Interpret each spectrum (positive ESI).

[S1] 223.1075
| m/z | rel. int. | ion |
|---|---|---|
| 163.0866 | 999 | C9H11N2O+ |
| 149.0709 | 792 | C8H9N2O+ |
| 208.0843 | 435 | C10H12N2O3+• |
| 223.1083 | 404 | precursor |
| 163.1107 | 137 |  |
| 107.0859 | 129 | C8H11+ |
| 176.0578 | 112 | C9H8N2O2+• |
| 148.0633 | 101 | C8H8N2O+• |
| 205.1220 | 97 |  |
| 145.1012 | 95 |  |
| 149.0960 | 88 | C10H13O+ |
| 125.0961 | 85 | C8H13O+ |
| 121.1013 | 83 | C9H13+ |
| 93.0704 | 72 | C7H9+ |
| 177.1270 | 71 |  |
| 191.1069 | 70 |  |
| 85.0289 | 70 | C4H5O2+ |
| 135.0808 | 66 | C9H11O+ |
| 149.0237 | 62 | C8H5O3+ |
| 167.0701 | 59 | C9H11O3+ |
| 131.0855 | 59 | C10H11+ |
| 159.1168 | 58 |  |
| 105.0702 | 56 | C8H9+ |
| 91.0547 | 56 | C7H7+ |
| 109.0654 | 55 | C7H9O+ |
| 117.0701 | 54 | C9H9+ |
| 95.0861 | 53 | C7H11+ |
| 119.0859 | 52 | C9H11+ |
Interpretation: Likely formula C11H14N2O3 ([M+H]+, ion C11H15N2O3+). Confidence 0.80. Retention time: 797 s.

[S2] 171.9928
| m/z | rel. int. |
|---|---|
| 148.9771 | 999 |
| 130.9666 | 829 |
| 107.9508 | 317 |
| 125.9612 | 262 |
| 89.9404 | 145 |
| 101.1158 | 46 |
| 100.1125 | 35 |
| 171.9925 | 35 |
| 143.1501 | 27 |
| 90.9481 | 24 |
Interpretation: Reads as inorganic or metal-containing ion. Confidence 0.80. Retention time: 799 s.

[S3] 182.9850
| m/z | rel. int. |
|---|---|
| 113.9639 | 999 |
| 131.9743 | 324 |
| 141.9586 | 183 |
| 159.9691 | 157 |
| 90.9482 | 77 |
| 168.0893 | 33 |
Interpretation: Reads as inorganic or metal-containing ion. Confidence 0.80. Retention time: 801 s.

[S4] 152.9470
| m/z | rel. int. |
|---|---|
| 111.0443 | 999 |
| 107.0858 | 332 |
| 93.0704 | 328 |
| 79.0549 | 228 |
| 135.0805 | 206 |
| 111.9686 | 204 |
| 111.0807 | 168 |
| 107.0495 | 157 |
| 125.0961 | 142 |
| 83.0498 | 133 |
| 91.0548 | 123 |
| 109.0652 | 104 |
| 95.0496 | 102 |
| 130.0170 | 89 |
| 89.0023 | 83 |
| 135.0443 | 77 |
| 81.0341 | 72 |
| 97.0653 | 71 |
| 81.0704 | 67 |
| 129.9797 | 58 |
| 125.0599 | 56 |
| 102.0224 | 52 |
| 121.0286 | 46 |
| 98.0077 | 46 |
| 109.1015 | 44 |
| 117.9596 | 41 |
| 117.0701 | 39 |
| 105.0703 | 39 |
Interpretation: No confident match or formula. Retention time: 803 s.

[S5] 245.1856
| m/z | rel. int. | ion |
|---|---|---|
| 86.0970 | 999 | C5H12N+ |
| 146.1176 | 817 | C7H16NO2+ |
| 120.0809 | 270 | C8H10N+ |
| 245.1861 | 127 | precursor |
| 132.1021 | 72 | C6H14NO2+ |
| 107.0855 | 63 | C8H11+ |
| 185.1656 | 61 | C10H21N2O+ |
| 231.1599 | 61 |  |
| 197.1290 | 60 | C10H17N2O2+ |
| 135.1171 | 58 | C10H15+ |
| 93.0704 | 53 | C7H9+ |
| 185.1329 | 52 |  |
| 98.0606 | 47 | C5H8NO+ |
| 91.0547 | 46 | C7H7+ |
| 105.0702 | 42 | C8H9+ |
| 153.1276 | 40 |  |
| 171.1169 | 39 |  |
| 81.0704 | 39 |  |
| 109.0653 | 38 |  |
| 143.0860 | 38 |  |
| 147.0803 | 37 |  |
| 119.0857 | 35 |  |
| 97.0649 | 35 |  |
| 154.0738 | 35 |  |
| 131.0860 | 35 |  |
| 157.1014 | 34 |  |
| 95.0862 | 33 |  |
| 198.9906 | 33 |  |
Interpretation: Tentatively H-Leu-Ile-OH, CCC(C)C(NC(=O)C(N)CC(C)C)C(=O)O or a related isomer (C12H24N2O3, [M+H]+). Class: Carboxylic acids and derivatives. Confidence 0.51. Retention time: 804 s.

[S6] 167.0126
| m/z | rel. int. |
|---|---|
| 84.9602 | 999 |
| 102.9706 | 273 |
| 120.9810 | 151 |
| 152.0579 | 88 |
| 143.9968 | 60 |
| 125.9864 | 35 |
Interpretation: Reads as inorganic or metal-containing ion. Confidence 0.80. Retention time: 804 s.

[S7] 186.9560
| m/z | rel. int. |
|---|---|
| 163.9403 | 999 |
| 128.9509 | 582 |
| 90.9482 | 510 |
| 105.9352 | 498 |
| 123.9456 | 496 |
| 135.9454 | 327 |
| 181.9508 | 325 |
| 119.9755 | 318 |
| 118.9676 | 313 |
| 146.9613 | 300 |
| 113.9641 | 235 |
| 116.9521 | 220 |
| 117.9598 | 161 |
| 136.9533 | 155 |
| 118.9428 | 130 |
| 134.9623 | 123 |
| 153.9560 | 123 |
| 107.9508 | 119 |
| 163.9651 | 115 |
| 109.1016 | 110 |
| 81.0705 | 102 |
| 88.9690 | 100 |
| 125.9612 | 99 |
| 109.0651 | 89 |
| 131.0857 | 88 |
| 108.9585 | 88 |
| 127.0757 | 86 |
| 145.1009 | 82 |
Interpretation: Reads as inorganic or metal-containing ion. Confidence 0.80. Retention time: 804 s.

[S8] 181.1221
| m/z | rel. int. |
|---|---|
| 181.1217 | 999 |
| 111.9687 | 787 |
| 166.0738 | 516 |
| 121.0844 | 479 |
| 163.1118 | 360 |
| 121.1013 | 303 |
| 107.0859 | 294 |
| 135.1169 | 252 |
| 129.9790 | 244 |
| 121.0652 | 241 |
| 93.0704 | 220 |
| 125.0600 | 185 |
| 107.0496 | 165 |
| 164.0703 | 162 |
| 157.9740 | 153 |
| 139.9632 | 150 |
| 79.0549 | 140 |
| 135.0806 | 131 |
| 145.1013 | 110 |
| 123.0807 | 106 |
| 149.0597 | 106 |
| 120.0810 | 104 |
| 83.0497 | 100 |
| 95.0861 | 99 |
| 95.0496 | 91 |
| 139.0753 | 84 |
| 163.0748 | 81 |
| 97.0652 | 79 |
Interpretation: Mass differences fit H2O to 163.1118, CH2O2 to 135.1169, C4H8 to 125.0600, C2H4O2 to 121.1013. Low-mass fragments fit 163.1118 C11H15O+, 135.1169 C10H15+, 135.0806 C9H11O+, 125.0600 C7H9O2+, 123.0807 C8H11O+, 121.1013 C9H13+, 121.0652 C8H9O+, 120.0810 C8H10N+, 107.0859 C8H11+, 107.0496 C7H7O+, 97.0652 C6H9O+, 95.0861 C7H11+, 95.0496 C6H7O+, 93.0704 C7H9+. Retention time: 805 s.

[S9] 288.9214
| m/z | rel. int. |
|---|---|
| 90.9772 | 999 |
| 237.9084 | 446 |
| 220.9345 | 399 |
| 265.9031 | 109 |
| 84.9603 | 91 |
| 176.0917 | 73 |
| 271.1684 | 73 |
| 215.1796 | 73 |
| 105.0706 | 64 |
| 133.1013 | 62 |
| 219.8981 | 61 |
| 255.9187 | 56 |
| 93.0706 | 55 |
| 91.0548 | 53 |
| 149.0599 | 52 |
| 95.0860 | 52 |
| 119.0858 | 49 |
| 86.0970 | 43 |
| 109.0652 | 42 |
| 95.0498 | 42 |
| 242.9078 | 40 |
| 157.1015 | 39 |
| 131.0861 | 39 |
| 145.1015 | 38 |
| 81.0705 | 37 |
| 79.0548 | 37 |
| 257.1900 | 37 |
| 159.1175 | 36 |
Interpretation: Reads as inorganic or metal-containing ion. A better scan would help confirm this. Confidence 0.78. Retention time: 805 s.

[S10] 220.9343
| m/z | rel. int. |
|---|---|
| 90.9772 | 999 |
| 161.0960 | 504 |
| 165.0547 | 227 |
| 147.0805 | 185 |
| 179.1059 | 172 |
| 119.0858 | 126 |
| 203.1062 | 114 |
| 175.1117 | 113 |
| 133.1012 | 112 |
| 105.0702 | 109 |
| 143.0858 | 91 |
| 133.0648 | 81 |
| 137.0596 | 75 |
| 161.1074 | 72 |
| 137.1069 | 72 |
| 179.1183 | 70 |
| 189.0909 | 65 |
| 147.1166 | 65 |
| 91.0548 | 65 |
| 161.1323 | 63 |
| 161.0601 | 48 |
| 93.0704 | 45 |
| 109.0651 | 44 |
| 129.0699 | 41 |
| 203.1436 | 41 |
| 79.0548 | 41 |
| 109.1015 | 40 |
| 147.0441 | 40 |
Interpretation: Unassigned. Retention time: 807 s.

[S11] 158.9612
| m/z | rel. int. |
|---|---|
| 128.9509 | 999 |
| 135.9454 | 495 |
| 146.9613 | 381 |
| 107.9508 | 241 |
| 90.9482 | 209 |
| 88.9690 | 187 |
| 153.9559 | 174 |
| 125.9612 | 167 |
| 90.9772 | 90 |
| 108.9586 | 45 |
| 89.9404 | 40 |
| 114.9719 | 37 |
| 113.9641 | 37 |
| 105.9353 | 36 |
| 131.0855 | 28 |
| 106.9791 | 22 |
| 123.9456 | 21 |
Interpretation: Reads as inorganic or metal-containing ion. Confidence 0.80. Retention time: 809 s.

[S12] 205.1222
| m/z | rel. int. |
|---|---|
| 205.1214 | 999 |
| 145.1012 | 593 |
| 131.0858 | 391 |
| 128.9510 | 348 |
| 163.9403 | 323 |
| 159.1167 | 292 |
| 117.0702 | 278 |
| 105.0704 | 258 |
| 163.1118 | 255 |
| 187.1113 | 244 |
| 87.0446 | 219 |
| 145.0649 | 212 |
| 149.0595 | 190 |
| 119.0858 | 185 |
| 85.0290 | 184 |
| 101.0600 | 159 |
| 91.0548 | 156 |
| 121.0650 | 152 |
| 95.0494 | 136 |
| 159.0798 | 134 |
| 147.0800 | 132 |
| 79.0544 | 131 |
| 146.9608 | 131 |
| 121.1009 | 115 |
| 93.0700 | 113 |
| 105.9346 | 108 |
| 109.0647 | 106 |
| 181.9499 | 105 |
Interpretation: Mass differences fit H2O to 187.1113, C2H2O to 163.1118, CH2O2 to 159.1167, C2H4O2 to 145.1012. Low-mass fragments fit 163.1118 C11H15O+, 159.1167 C12H15+, 145.1012 C11H13+, 131.0858 C10H11+, 121.1009 C9H13+, 121.0650 C8H9O+, 119.0858 C9H11+, 117.0702 C9H9+, 109.0647 C7H9O+, 105.0704 C8H9+, 101.0600 C5H9O2+, 95.0494 C6H7O+, 93.0700 C7H9+, 91.0548 C7H7+, 87.0446 C4H7O2+, 85.0290 C4H5O2+, 79.0544 C6H7+. Often a marker: 91.0548 (benzyl or tropylium); isomers are possible. Retention time: 817 s.

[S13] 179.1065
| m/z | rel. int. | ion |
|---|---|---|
| 179.1059 | 999 | precursor |
| 133.1013 | 624 | C10H13+ |
| 119.0858 | 526 | C9H11+ |
| 105.0702 | 516 | C8H9+ |
| 91.0548 | 487 | C7H7+ |
| 161.0954 | 420 | C11H13O+ |
| 137.0956 | 310 | C9H13O+ |
| 121.1014 | 288 | C9H13+ |
| 137.0598 | 284 | C8H9O2+ |
| 95.0495 | 272 | C6H7O+ |
| 137.1069 | 252 |  |
| 133.0650 | 236 | C9H9O+ |
| 107.0858 | 218 | C8H11+ |
| 151.1114 | 213 | C10H15O+ |
| 93.0703 | 209 | C7H9+ |
| 123.0805 | 205 | C8H11O+ |
| 119.0496 | 191 | C8H7O+ |
| 161.1074 | 190 |  |
| 128.9507 | 175 |  |
| 109.0651 | 170 | C7H9O+ |
| 95.0862 | 149 | C7H11+ |
| 121.0654 | 146 | C8H9O+ |
| 79.0548 | 138 | C6H7+ |
| 123.0442 | 137 | C7H7O2+ |
| 161.0595 | 137 |  |
| 151.0757 | 135 | C9H11O2+ |
| 81.0340 | 130 | C5H5O+ |
| 161.1330 | 129 |  |
Interpretation: Likely formula C11H14O2 ([M+H]+, ion C11H15O2+). Confidence 0.75. Retention time: 818 s.
Structure candidates, most likely first: Loliolide, CC1(C)CC(O)CC2(C)OC(=O)C=C12 as [M+H-H2O]+: 0.19 | 4a,7-dimethyl-6,8a-dihydro-5H-chromen-2-one, CC1=CC2OC(=O)C=CC2(C)CC1 as [M+H]+: 0.04 | other: 0.77

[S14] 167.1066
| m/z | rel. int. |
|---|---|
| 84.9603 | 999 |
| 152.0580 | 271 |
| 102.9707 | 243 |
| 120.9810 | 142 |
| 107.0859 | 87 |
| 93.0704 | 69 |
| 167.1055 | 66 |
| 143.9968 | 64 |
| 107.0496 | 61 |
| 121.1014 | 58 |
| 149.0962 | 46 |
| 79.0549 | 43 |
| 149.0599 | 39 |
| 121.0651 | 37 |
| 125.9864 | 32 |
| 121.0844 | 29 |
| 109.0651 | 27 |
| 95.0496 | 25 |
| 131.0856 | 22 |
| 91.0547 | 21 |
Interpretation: Likely formula C10H14O2 ([M+H]+, ion C10H15O2+). Some main peaks are unassigned, so the spectrum may be mixed. Retention time: 836 s.

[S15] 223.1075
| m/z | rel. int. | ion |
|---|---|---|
| 163.0867 | 999 | C9H11N2O+ |
| 149.0709 | 792 | C8H9N2O+ |
| 223.1085 | 416 | precursor |
| 208.0843 | 395 | C10H12N2O3+• |
| 163.1115 | 362 |  |
| 205.1222 | 284 |  |
| 107.0859 | 244 | C8H11+ |
| 145.1013 | 239 |  |
| 149.0960 | 207 | C10H13O+ |
| 121.1014 | 188 | C9H13+ |
| 167.0704 | 180 | C9H11O3+ |
| 85.0290 | 175 | C4H5O2+ |
| 165.0909 | 164 |  |
| 135.0808 | 155 | C9H11O+ |
| 93.0704 | 153 | C7H9+ |
| 177.1273 | 150 |  |
| 125.0963 | 150 | C8H13O+ |
| 149.0233 | 150 | C8H5O3+ |
| 159.1171 | 140 |  |
| 131.0858 | 122 | C10H11+ |
| 119.0858 | 120 | C9H11+ |
| 109.0651 | 117 | C7H9O+ |
| 121.0649 | 116 | C8H9O+ |
| 79.0550 | 116 | C6H7+ |
| 95.0860 | 112 | C7H11+ |
| 105.0704 | 108 | C8H9+ |
| 149.0599 | 103 | C9H9O2+ |
| 176.0580 | 102 | C9H8N2O2+• |
Interpretation: Likely formula C11H14N2O3 ([M+H]+, ion C11H15N2O3+). Confidence 0.80. Retention time: 838 s.

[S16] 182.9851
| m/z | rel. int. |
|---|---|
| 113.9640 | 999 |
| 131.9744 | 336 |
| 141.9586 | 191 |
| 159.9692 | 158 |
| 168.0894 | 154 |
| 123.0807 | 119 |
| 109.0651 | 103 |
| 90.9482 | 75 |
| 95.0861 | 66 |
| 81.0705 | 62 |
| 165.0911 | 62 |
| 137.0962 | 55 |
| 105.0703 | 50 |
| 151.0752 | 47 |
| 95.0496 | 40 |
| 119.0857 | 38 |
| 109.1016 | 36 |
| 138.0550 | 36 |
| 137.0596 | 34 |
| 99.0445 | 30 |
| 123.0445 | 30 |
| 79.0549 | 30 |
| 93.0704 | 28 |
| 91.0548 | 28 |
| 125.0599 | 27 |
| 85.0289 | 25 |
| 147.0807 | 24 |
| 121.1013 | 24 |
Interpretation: Reads as inorganic or metal-containing ion. A better scan would help confirm this. Confidence 0.78. Retention time: 838 s.

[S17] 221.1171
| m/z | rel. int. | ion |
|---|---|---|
| 90.9772 | 999 |  |
| 161.0960 | 500 | C11H13O+ |
| 221.1166 | 483 | precursor |
| 165.0547 | 231 | C9H9O3+ |
| 147.0804 | 225 | C10H11O+ |
| 179.1054 | 200 |  |
| 175.1118 | 155 | C12H15O+ |
| 203.1062 | 153 | C13H15O2+ |
| 119.0858 | 142 | C9H11+ |
| 133.1013 | 134 | C10H13+ |
| 105.0702 | 127 | C8H9+ |
| 133.0649 | 100 | C9H9O+ |
| 143.0856 | 98 | C11H11+ |
| 137.0597 | 91 | C8H9O2+ |
| 91.0546 | 91 | C7H7+ |
| 161.1076 | 90 |  |
| 189.0904 | 89 | C12H13O2+ |
| 147.1165 | 88 | C11H15+ |
| 137.1071 | 81 |  |
| 79.0548 | 74 | C6H7+ |
| 107.0858 | 66 | C8H11+ |
| 161.1328 | 66 |  |
| 179.1184 | 63 |  |
| 93.0704 | 59 | C7H9+ |
| 161.0600 | 58 | C10H9O2+ |
| 95.0496 | 54 | C6H7O+ |
| 135.0805 | 53 | C9H11O+ |
| 129.0701 | 51 | C10H9+ |
Interpretation: Ion formula C13H17O3+; adduct and structure open. Confidence 0.99. Retention time: 839 s.

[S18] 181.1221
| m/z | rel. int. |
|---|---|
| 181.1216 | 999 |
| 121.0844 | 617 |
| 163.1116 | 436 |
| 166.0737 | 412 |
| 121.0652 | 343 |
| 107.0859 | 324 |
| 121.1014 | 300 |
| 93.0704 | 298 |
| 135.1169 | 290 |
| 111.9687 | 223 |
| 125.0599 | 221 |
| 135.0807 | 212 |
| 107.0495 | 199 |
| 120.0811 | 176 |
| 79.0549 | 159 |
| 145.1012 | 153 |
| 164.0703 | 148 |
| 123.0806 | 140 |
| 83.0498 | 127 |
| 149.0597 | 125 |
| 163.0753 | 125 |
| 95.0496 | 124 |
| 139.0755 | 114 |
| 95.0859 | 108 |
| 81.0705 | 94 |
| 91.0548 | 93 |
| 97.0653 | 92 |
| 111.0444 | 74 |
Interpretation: Mass differences fit H2O to 163.1116, CH2O2 to 135.1169, C4H8 to 125.0599, C2H4O2 to 121.1014. Low-mass fragments fit 163.1116 C11H15O+, 139.0755 C8H11O2+, 135.1169 C10H15+, 135.0807 C9H11O+, 125.0599 C7H9O2+, 123.0806 C8H11O+, 121.1014 C9H13+, 121.0652 C8H9O+, 120.0811 C8H10N+, 111.0444 C6H7O2+, 107.0859 C8H11+, 107.0495 C7H7O+, 97.0653 C6H9O+, 95.0859 C7H11+, 95.0496 C6H7O+, 93.0704 C7H9+, 91.0548 C7H7+, 81.0705 C6H9+. Often a marker: 120.0811 (phenylalanine immonium), 91.0548 (benzyl or tropylium); isomers are possible. Retention time: 840 s.

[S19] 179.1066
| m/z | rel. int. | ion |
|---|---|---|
| 179.1058 | 999 | precursor |
| 105.0702 | 623 | C8H9+ |
| 133.1013 | 609 | C10H13+ |
| 119.0858 | 557 | C9H11+ |
| 91.0548 | 417 | C7H7+ |
| 161.0955 | 398 | C11H13O+ |
| 133.0648 | 336 | C9H9O+ |
| 137.0957 | 320 | C9H13O+ |
| 121.1015 | 271 | C9H13+ |
| 137.0598 | 268 | C8H9O2+ |
| 95.0496 | 245 | C6H7O+ |
| 93.0703 | 223 | C7H9+ |
| 107.0858 | 220 | C8H11+ |
| 119.0491 | 201 | C8H7O+ |
| 161.0601 | 198 |  |
| 161.1073 | 196 |  |
| 121.0651 | 193 | C8H9O+ |
| 123.0808 | 187 | C8H11O+ |
| 151.1117 | 183 | C10H15O+ |
| 151.0749 | 180 | C9H11O2+ |
| 109.0653 | 166 | C7H9O+ |
| 137.1069 | 166 |  |
| 95.0863 | 158 | C7H11+ |
| 81.0706 | 155 | C6H9+ |
| 79.0549 | 146 | C6H7+ |
| 81.0341 | 141 | C5H5O+ |
| 123.0441 | 135 | C7H7O2+ |
| 109.1016 | 120 | C8H13+ |
Interpretation: Likely formula C11H14O2 ([M+H]+, ion C11H15O2+). Confidence 0.75. Retention time: 844 s.
Structure candidates, most likely first: Loliolide, CC1(C)CC(O)CC2(C)OC(=O)C=C12 as [M+H-H2O]+: 0.19 | 4a,7-dimethyl-6,8a-dihydro-5H-chromen-2-one, CC1=CC2OC(=O)C=CC2(C)CC1 as [M+H]+: 0.04 | other: 0.77

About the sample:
Source given for the study: environmental samples
Instrument: Q Exactive
Preparation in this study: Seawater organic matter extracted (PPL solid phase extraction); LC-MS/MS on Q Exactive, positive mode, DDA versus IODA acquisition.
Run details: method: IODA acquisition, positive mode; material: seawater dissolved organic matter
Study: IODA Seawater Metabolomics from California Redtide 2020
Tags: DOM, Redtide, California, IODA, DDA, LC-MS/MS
